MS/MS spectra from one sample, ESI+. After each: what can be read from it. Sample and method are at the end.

{"SpectrumId": "F1", "SelectedIonMz": 737.5196, "PrecursorCharge": "1+", "mz": [205.1587, 189.1636, 187.1480, 177.1637, 175.1480, 173.1324, 165.1273, 163.1480, 161.1324, 149.1324, 147.1168, 139.1117, 137.1324, 135.1167, 133.1011, 125.0960, 123.1167, 123.0803, 121.1011, 119.0855, 109.1011, 107.0854], "intensity": [38, 57, 73, 47, 55, 56, 53, 61, 68, 71, 61, 38, 45, 54, 46, 62, 68, 43, 76, 43, 100, 71], "annotation": ["C14H21O+", "C14H21+", "C14H19+", "C13H21+", "C13H19+", "C13H17+", "C11H17O+", "C12H19+", "C12H17+", "C11H17+", "C11H15+", "C9H15O+", "C10H17+", "C10H15+", "C10H13+", "C8H13O+", "C9H15+", "", "C9H13+", "C9H11+", "C8H13+", "C8H11+"]}
ID: C42H73O10+; most likely C42H72O10 as [M+H]+. No structure assigned. Eluted at 422 s.

{"SpectrumId": "F2", "SelectedIonMz": 743.5095, "PrecursorCharge": "1+", "mz": [501.3207, 280.1624, 279.1591, 225.1849, 207.1743, 195.1015, 189.1637, 187.1480, 173.1324, 167.1430, 165.1274, 161.1324, 159.1168, 149.1325, 147.1168, 137.0961, 133.1012, 123.1167, 121.1012, 119.0855, 109.1012, 107.0855], "intensity": [8, 7, 100, 11, 19, 8, 14, 9, 7, 12, 8, 6, 6, 24, 11, 7, 7, 10, 11, 6, 12, 11], "annotation": ["C30H45O6+", "", "C16H23O4+", "C14H25O2+", "C14H23O+", "C11H15O3+", "C14H21+", "C14H19+", "C13H17+", "C11H19O+", "C11H17O+", "C12H17+", "C12H15+", "C11H17+", "C11H15+", "C9H13O+", "C10H13+", "C9H15+", "C9H13+", "C9H11+", "C8H13+", "C8H11+"]}
ID: Best ion formula, uncertain: C44H71O9+. Eluted at 423 s.

{"SpectrumId": "F3", "SelectedIonMz": 705.4568, "PrecursorCharge": "1+", "mz": [297.1333, 270.1418, 269.1382, 263.2007, 251.1276, 239.0912, 233.1172, 221.0807, 207.1742, 195.1015, 193.0859, 189.1636, 183.0651, 177.1273, 161.1324, 159.1167, 155.0702, 149.1325, 147.1167, 123.0804, 109.1011, 107.0855], "intensity": [9, 7, 100, 9, 39, 27, 10, 18, 8, 71, 14, 10, 27, 13, 7, 12, 17, 17, 8, 7, 9, 8], "annotation": ["C15H21O6+", "", "C14H21O5+", "C17H27O2+", "C14H19O4+", "C12H15O5+", "C14H17O3+", "C12H13O4+", "C14H23O+", "C11H15O3+", "C11H13O3+", "C14H21+", "C9H11O4+", "C12H17O+", "C12H17+", "C12H15+", "C8H11O3+", "C11H17+", "C11H15+", "", "C8H13+", "C8H11+"]}
ID: Best ion formula, uncertain: C40H65O10+. Eluted at 419 s.

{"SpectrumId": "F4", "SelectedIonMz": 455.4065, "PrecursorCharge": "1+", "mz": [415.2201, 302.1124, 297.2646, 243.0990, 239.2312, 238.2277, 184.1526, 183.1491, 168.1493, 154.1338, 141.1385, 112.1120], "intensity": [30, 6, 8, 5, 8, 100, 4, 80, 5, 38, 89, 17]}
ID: Low-mass fragments fit 168.1493 C9H18N3+, 154.1338 C8H16N3+, 141.1385 C8H17N2+, 112.1120 C7H14N+. No confident formula. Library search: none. Eluted at 407 s.

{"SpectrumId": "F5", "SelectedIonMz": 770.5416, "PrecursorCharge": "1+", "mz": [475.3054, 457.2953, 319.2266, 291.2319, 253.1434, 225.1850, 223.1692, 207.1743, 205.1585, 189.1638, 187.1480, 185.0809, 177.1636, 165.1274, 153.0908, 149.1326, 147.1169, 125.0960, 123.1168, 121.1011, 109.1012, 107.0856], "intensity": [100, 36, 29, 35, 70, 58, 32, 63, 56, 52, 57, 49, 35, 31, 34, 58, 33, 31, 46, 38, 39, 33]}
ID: Low-mass fragments fit 165.1274 C11H17O+, 149.1326 C11H17+, 147.1169 C11H15+, 125.0960 C8H13O+, 123.1168 C9H15+, 121.1011 C9H13+, 109.1012 C8H13+, 107.0856 C8H11+. No confident formula. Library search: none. Eluted at 435 s.

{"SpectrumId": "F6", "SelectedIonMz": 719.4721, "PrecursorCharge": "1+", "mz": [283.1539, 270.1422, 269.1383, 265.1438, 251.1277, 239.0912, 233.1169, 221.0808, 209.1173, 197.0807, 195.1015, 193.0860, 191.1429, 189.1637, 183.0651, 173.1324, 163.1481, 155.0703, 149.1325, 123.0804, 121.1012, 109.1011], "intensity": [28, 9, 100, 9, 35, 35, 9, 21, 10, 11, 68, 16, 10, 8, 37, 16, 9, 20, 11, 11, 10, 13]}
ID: Candidate ion formulas, none certain: C41H67O10+ (score 0.79, explains 100%). The first would be C41H66O10 as [M+H]+. Under C41H67O10+: fragments: 283.1539 C15H23O5+, 269.1383 C14H21O5+, 265.1438 C15H21O4+, 251.1277 C14H19O4+, 239.0912 C12H15O5+, 233.1169 C14H17O3+, 221.0808 C12H13O4+, 209.1173 C12H17O3+, 197.0807 C10H13O4+, 195.1015 C11H15O3+, 193.0860 C11H13O3+, 191.1429 C13H19O+, 189.1637 C14H21+, 183.0651 C9H11O4+, 173.1324 C13H17+, 163.1481 C12H19+, 155.0703 C8H11O3+, 149.1325 C11H17+, 121.1012 C9H13+, 109.1011 C8H13+. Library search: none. Eluted at 425 s.

{"SpectrumId": "F7", "SelectedIonMz": 779.5297, "PrecursorCharge": "1+", "mz": [501.3212, 373.2736, 225.1848, 209.1535, 207.1742, 203.1793, 201.1636, 191.1429, 189.1636, 173.1324, 165.1273, 163.1481, 161.1324, 149.1325, 147.1167, 133.1011, 125.0960, 123.1167, 123.0803, 121.1011, 109.1011, 107.0855], "intensity": [33, 32, 45, 35, 66, 32, 34, 66, 48, 100, 53, 53, 31, 75, 50, 35, 40, 43, 30, 42, 56, 49], "annotation": ["C30H45O6+", "C24H37O3+", "C14H25O2+", "C13H21O2+", "C14H23O+", "C15H23+", "C15H21+", "C13H19O+", "C14H21+", "C13H17+", "C11H17O+", "C12H19+", "C12H17+", "C11H17+", "C11H15+", "C10H13+", "C8H13O+", "C9H15+", "", "C9H13+", "C8H13+", "C8H11+"]}
ID: C44H75O11+; most likely C44H74O11 as [M+H]+. No structure assigned. This scan alone may not settle the call. Eluted at 427 s.

{"SpectrumId": "F8", "SelectedIonMz": 579.4251, "PrecursorCharge": "1+", "mz": [507.3826, 341.2470, 329.2475, 319.2266, 302.2194, 301.2160, 225.1847, 221.1536, 207.1742, 189.1637, 187.1481, 173.1325, 167.1429, 149.1324, 147.1168, 137.0961, 123.1167, 123.0804, 121.1011, 111.0804, 109.1011, 107.0855], "intensity": [10, 13, 15, 74, 13, 100, 14, 12, 13, 14, 12, 12, 10, 22, 14, 13, 15, 12, 18, 11, 17, 15], "annotation": ["C34H51O3+", "", "C22H33O2+", "C20H31O3+", "", "C20H29O2+", "C14H25O2+", "C14H21O2+", "C14H23O+", "C14H21+", "C14H19+", "C13H17+", "C11H19O+", "C11H17+", "C11H15+", "C9H13O+", "C9H15+", "", "C9H13+", "C7H11O+", "C8H13+", "C8H11+"]}
ID: Best ion formula, uncertain: C34H59O7+. Eluted at 431 s.

{"SpectrumId": "F9", "SelectedIonMz": 828.5823, "PrecursorCharge": "1+", "mz": [543.4044, 525.3936, 507.3828, 425.3049, 409.3099, 347.2579, 341.2475, 320.2304, 319.2267, 301.2162, 293.1746, 225.1849, 207.1743, 197.1172, 189.1637, 185.1536, 167.1431, 149.1324, 147.1167, 137.0961, 121.1011, 109.1011], "intensity": [12, 21, 18, 14, 7, 10, 8, 10, 100, 53, 12, 23, 15, 10, 11, 9, 9, 12, 7, 13, 7, 8], "annotation": ["", "", "", "C28H41O3+", "C28H41O2+", "C22H35O3+", "C23H33O2+", "", "C20H31O3+", "C20H29O2+", "C17H25O4+", "C14H25O2+", "C14H23O+", "C11H17O3+", "C14H21+", "C11H21O2+", "C11H19O+", "C11H17+", "C11H15+", "C9H13O+", "C9H13+", "C8H13+"]}
ID: Best ion formula, uncertain: C45H82NO12+. Eluted at 429 s.

{"SpectrumId": "F10", "SelectedIonMz": 591.3293, "PrecursorCharge": "1+", "mz": [591.3301, 573.3192, 555.3071, 426.1965, 425.1932, 382.1707, 381.1671, 269.1149, 123.0804], "intensity": [5, 9, 8, 12, 96, 11, 100, 6, 5], "annotation": ["C34H48NaO7+ precursor", "C34H46NaO6+", "", "", "C23H30NaO6+", "", "C21H26NaO5+", "C15H18NaO3+", ""]}
ID: Best ion formula, uncertain: C34H48NaO7+. Eluted at 430 s.

{"SpectrumId": "F11", "SelectedIonMz": 819.5208, "PrecursorCharge": "1+", "mz": [819.5225, 802.5148, 801.5119, 687.4805, 636.3798, 635.3765, 601.4074, 583.3988, 577.3353, 573.4128, 487.3394, 469.3288, 417.2607, 355.1727, 303.1929, 269.0995], "intensity": [100, 16, 63, 5, 11, 66, 9, 3, 6, 4, 22, 13, 4, 19, 6, 6], "annotation": ["C44H76NaO12+ precursor", "", "C44H74NaO11+", "C39H68NaO8+", "", "", "", "C34H56NaO6+", "", "", "C28H48NaO5+", "C28H46NaO4+", "C23H38NaO5+", "C16H28NaO7+", "C17H28NaO3+", "C11H18NaO6+"]}
ID: Best ion formula, uncertain: C44H76NaO12+. Eluted at 423 s.

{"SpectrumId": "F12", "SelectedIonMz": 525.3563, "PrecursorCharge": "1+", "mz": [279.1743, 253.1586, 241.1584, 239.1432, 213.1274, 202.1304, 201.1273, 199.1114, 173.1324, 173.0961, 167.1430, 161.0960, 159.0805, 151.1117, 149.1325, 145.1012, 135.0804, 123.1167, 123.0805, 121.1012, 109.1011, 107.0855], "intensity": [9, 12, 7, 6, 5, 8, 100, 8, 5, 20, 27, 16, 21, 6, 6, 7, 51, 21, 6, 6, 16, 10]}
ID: Candidate ion formulas, none certain: C33H49O5+ (score 0.87, explains 96%). Under C33H49O5+: fragment formulas: 279.1743 C20H23O+, 253.1586 C18H21O+, 241.1584 C17H21O+, 239.1432 C17H19O+, 213.1274 C15H17O+, 201.1273 C14H17O+, 199.1114 C14H15O+, 173.1324 C13H17+, 173.0961 C12H13O+, 167.1430 C11H19O+, 161.0960 C11H13O+, 159.0805 C11H11O+, 151.1117 C10H15O+, 149.1325 C11H17+, 145.1012 C11H13+, 135.0804 C9H11O+, 123.1167 C9H15+, 121.1012 C9H13+, 109.1011 C8H13+, 107.0855 C8H11+. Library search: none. Eluted at 433 s.

{"SpectrumId": "F13", "SelectedIonMz": 618.3641, "PrecursorCharge": "1+", "mz": [327.1591, 305.2110, 261.1120, 243.1017, 233.1174, 231.1016, 215.1066, 203.0700, 199.1115, 193.1587, 187.1117, 169.1223, 151.1117, 137.0960, 135.0804, 123.1168, 123.0805, 121.1012, 119.0855, 109.1012, 109.0648, 107.0856], "intensity": [23, 65, 29, 55, 28, 87, 32, 20, 19, 78, 33, 68, 50, 33, 22, 100, 26, 30, 21, 100, 29, 22], "annotation": ["C20H23O4+", "C19H29O3+", "C15H17O4+", "C15H15O3+", "C14H17O3+", "C14H15O3+", "C14H15O2+", "C12H11O3+", "C14H15O+", "C13H21O+", "C13H15O+", "C10H17O2+", "C10H15O+", "C9H13O+", "C9H11O+", "C9H15+", "", "C9H13+", "C9H11+", "C8H13+", "C7H9O+", "C8H11+"]}
ID: [M+NH4]+ of C34H48O9; a weak lead is 5-Oxoavermectin ''2a'' aglycone, CCC(C)C1OC2(CC3CC(CC=C(C)C(O)C(C)C=CC=C4COC5C(=O)C(C)=CC(C(=O)O3)C45O)O2)CC(O)C1C or something close to it. Eluted at 434 s.

{"SpectrumId": "F14", "SelectedIonMz": 725.4980, "PrecursorCharge": "1+", "mz": [725.4980, 279.1589, 223.1327, 207.1742, 205.1586, 201.1273, 189.1636, 187.1480, 165.1272, 161.1324, 149.1324, 147.1167, 137.0960, 133.1012, 125.0960, 123.1167, 123.0802, 121.1011, 119.0854, 111.0805, 109.1011, 107.0855], "intensity": [12, 100, 10, 26, 10, 12, 24, 22, 10, 13, 34, 19, 11, 14, 12, 22, 11, 18, 15, 10, 15, 19], "annotation": ["C44H69O8+ precursor", "C16H23O4+", "C13H19O3+", "C14H23O+", "C14H21O+", "C14H17O+", "C14H21+", "C14H19+", "C11H17O+", "C12H17+", "C11H17+", "C11H15+", "C9H13O+", "C10H13+", "C8H13O+", "C9H15+", "", "C9H13+", "C9H11+", "C7H11O+", "C8H13+", "C8H11+"]}
ID: Best ion formula, uncertain: C44H69O8+. Eluted at 423 s.

{"SpectrumId": "F15", "SelectedIonMz": 814.5667, "PrecursorCharge": "1+", "mz": [543.4040, 525.3932, 507.3830, 425.3046, 319.2265, 301.2160, 297.1694, 279.1589, 229.1070, 225.1848, 207.1742, 205.1585, 189.1637, 187.1480, 183.1015, 167.1430, 165.1273, 149.1324, 123.1167, 121.1011, 109.1011, 107.0854], "intensity": [13, 16, 19, 12, 100, 61, 15, 27, 17, 30, 30, 11, 18, 13, 30, 13, 13, 24, 13, 11, 13, 11], "annotation": ["", "", "", "C28H41O3+", "C20H31O3+", "C20H29O2+", "C16H25O5+", "C16H23O4+", "C11H17O5+", "C14H25O2+", "C14H23O+", "C14H21O+", "C14H21+", "C14H19+", "C10H15O3+", "C11H19O+", "C11H17O+", "C11H17+", "C9H15+", "C9H13+", "C8H13+", "C8H11+"]}
ID: Best ion formula, uncertain: C44H80NO12+. Another ion of the same compound would help confirm this. Eluted at 423 s.

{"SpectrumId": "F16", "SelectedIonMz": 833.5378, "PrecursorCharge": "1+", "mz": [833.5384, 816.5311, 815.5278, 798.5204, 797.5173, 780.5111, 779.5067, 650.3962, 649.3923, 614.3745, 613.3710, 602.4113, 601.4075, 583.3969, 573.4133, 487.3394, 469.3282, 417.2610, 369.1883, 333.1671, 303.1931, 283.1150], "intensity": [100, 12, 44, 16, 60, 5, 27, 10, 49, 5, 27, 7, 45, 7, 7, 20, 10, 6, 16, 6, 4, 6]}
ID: Precursor loses H2O to 815.5278, 2 H2O to 797.5173, 3 H2O to 779.5067. No confident formula. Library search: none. Eluted at 431 s.

{"SpectrumId": "F17", "SelectedIonMz": 586.3740, "PrecursorCharge": "1+", "mz": [349.1794, 323.1640, 307.2266, 305.1535, 289.2161, 245.1170, 229.1222, 228.1098, 227.1066, 201.1272, 193.1585, 187.0752, 179.0701, 177.0545, 175.0753, 161.0960, 151.1117, 123.1167, 123.0803, 121.1011, 109.1011, 107.0855], "intensity": [10, 22, 21, 17, 11, 48, 20, 11, 100, 17, 62, 13, 24, 71, 14, 11, 21, 33, 13, 15, 27, 12], "annotation": ["", "C21H23O3+", "C19H31O3+", "C21H21O2+", "C19H29O2+", "C15H17O3+", "C15H17O2+", "", "C15H15O2+", "C14H17O+", "C13H21O+", "C12H11O2+", "C10H11O3+", "C10H9O3+", "C11H11O2+", "C11H13O+", "C10H15O+", "C9H15+", "", "C9H13+", "C8H13+", "C8H11+"]}
ID: Best ion formula, uncertain: C34H52NO7+. Eluted at 430 s.

{"SpectrumId": "F18", "SelectedIonMz": 767.5300, "PrecursorCharge": "1+", "mz": [489.3209, 319.2267, 267.1590, 225.1848, 207.1742, 205.1586, 199.0963, 189.1637, 187.1480, 177.1637, 165.1274, 161.1325, 149.1324, 147.1167, 137.0960, 135.1167, 133.1011, 125.0960, 123.1167, 121.1011, 109.1011, 107.0855], "intensity": [62, 45, 95, 53, 78, 77, 56, 64, 77, 70, 69, 42, 100, 52, 40, 39, 37, 41, 54, 58, 65, 57], "annotation": ["C29H45O6+", "C20H31O3+", "C15H23O4+", "C14H25O2+", "C14H23O+", "C14H21O+", "C10H15O4+", "C14H21+", "C14H19+", "C13H21+", "C11H17O+", "C12H17+", "C11H17+", "C11H15+", "C9H13O+", "C10H15+", "C10H13+", "C8H13O+", "C9H15+", "C9H13+", "C8H13+", "C8H11+"]}
ID: Best ion formula, uncertain: C43H75O11+. Another ion of the same compound would help confirm this. Eluted at 437 s.

{"SpectrumId": "F19", "SelectedIonMz": 687.4462, "PrecursorCharge": "1+", "mz": [297.1325, 269.1382, 251.1274, 239.0913, 233.1172, 221.0805, 207.1739, 195.1013, 193.0854, 189.1634, 183.0650, 177.1268, 159.1167, 155.0702, 149.1323, 125.0960, 123.0802, 123.0415, 121.1010, 119.0854, 113.0595, 109.1010], "intensity": [9, 100, 42, 33, 11, 14, 11, 74, 14, 10, 40, 8, 11, 22, 18, 9, 15, 16, 10, 10, 11, 14], "annotation": ["C15H21O6+", "C14H21O5+", "C14H19O4+", "C12H15O5+", "C14H17O3+", "C12H13O4+", "C14H23O+", "C11H15O3+", "C11H13O3+", "C14H21+", "C9H11O4+", "C12H17O+", "C12H15+", "C8H11O3+", "C11H17+", "C8H13O+", "", "", "C9H13+", "C9H11+", "C6H9O2+", "C8H13+"]}
ID: Best ion formula, uncertain: C40H63O9+. Another ion of the same compound would help confirm this. Eluted at 419 s.

{"SpectrumId": "F20", "SelectedIonMz": 759.5012, "PrecursorCharge": "1+", "mz": [759.5016, 674.4335, 673.4299, 645.4346, 632.4526, 631.4543, 573.3395, 559.3597, 545.3813, 517.3866, 432.3158, 431.3131, 413.3030, 359.2207, 351.1773, 265.1045, 245.1509, 181.0836, 137.0960, 123.0804, 123.0417, 113.0597], "intensity": [100, 1, 6, 4, 1, 2, 3, 1, 3, 2, 1, 13, 1, 1, 2, 2, 1, 1, 1, 2, 2, 1], "annotation": ["C42H72NaO10+ precursor", "", "", "", "", "", "C31H50NaO8+", "C31H52NaO7+", "", "", "", "C25H44NaO4+", "C25H42NaO3+", "C22H31O4+", "C17H28NaO6+", "C12H18NaO5+", "C14H22NaO2+", "C8H14NaO3+", "C9H13O+", "", "C5H8NaO2+", "C6H9O2+"]}
ID: Best ion formula, uncertain: C42H72NaO10+. Eluted at 422 s.

{"SpectrumId": "F21", "SelectedIonMz": 749.5196, "PrecursorCharge": "1+", "mz": [489.3212, 319.2265, 301.2160, 267.1590, 207.1742, 205.1586, 199.0963, 189.1637, 187.1480, 177.1637, 165.1273, 161.1324, 153.0909, 149.1325, 147.1167, 137.0960, 133.1011, 125.0960, 123.1167, 121.1011, 109.1011, 107.0854], "intensity": [38, 46, 35, 100, 62, 71, 58, 62, 70, 65, 60, 37, 40, 98, 52, 39, 40, 40, 57, 56, 63, 66], "annotation": ["C29H45O6+", "C20H31O3+", "C20H29O2+", "C15H23O4+", "C14H23O+", "C14H21O+", "C10H15O4+", "C14H21+", "C14H19+", "C13H21+", "C11H17O+", "C12H17+", "C9H13O2+", "C11H17+", "C11H15+", "C9H13O+", "C10H13+", "C8H13O+", "C9H15+", "C9H13+", "C8H13+", "C8H11+"]}
ID: Best ion formula, uncertain: C43H73O10+. Eluted at 436 s.

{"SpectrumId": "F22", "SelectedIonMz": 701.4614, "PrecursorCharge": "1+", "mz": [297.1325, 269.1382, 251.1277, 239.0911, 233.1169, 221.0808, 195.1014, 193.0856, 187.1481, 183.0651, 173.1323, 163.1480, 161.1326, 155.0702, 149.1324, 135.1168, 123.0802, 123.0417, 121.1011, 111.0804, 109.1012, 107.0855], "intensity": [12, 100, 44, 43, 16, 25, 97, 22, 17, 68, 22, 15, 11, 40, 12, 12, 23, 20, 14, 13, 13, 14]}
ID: Candidate ion formulas, none certain: C41H65O9+ (score 0.79, explains 96%). The first would be C41H64O9 as [M+H]+. Under C41H65O9+: main product ions: 297.1325 C15H21O6+, 269.1382 C14H21O5+, 251.1277 C14H19O4+, 239.0911 C12H15O5+, 233.1169 C14H17O3+, 221.0808 C12H13O4+, 195.1014 C11H15O3+, 193.0856 C11H13O3+, 187.1481 C14H19+, 183.0651 C9H11O4+, 173.1323 C13H17+, 163.1480 C12H19+, 161.1326 C12H17+, 155.0702 C8H11O3+, 149.1324 C11H17+, 135.1168 C10H15+, 121.1011 C9H13+, 111.0804 C7H11O+, 109.1012 C8H13+, 107.0855 C8H11+. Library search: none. Eluted at 428 s.

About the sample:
Organism: Streptomyces sp.
MS platform: Q Exactive
Preparation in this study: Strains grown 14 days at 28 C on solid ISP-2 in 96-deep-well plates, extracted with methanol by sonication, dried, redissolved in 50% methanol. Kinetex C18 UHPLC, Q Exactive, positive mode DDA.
This injection: method: C18 reversed phase, positive mode DDA, Q Exactive; time: 14 days; material: culture extract; extract: methanol; medium: ISP-2 agar
Study: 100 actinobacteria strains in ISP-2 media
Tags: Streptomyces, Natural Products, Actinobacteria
